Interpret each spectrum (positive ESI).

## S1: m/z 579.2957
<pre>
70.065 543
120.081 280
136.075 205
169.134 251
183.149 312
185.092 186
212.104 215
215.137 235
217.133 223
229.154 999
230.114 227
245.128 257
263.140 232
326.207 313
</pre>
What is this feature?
Small ions: 169.134 C9H17N2O+, 120.081 C8H10N+, 70.065 C4H8N+. Observed at 3.6 min.

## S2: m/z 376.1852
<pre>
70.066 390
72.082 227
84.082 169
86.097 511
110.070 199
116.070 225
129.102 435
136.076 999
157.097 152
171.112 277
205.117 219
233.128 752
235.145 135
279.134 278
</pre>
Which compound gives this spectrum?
Small ions: 116.070 C5H10NO2+, 86.097 C5H12N+, 84.082 C5H10N+, 72.082 C4H10N+, 70.066 C4H8N+. Tentative formulas, best first: C19H26N3O5+ 0.22. Observed at 2.0 min.

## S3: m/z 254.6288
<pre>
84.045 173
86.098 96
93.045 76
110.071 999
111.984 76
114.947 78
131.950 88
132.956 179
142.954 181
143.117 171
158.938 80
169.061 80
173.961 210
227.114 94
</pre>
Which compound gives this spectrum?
Unknown. Observed at 2.3 min.

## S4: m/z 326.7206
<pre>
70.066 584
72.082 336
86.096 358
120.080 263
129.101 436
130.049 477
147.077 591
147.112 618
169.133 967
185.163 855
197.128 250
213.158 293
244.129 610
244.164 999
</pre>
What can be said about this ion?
Small ions: 120.080 C8H10N+, 86.096 C5H12N+, 70.066 C4H8N+. Observed at 2.6 min.

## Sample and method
MS platform: impact
Study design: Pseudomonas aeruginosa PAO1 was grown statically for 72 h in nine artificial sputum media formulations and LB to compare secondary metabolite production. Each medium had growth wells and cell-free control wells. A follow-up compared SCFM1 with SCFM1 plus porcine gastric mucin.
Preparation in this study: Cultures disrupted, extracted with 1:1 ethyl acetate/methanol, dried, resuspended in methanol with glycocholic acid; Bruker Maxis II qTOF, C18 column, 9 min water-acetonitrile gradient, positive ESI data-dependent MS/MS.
Setting: static 24-well plate, 37 C
Medium: LB
Run type: medium control
Time: 72 h
Data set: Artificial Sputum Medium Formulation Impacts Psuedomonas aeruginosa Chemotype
Tags: artificial sputum medium, ASM, Biofilm
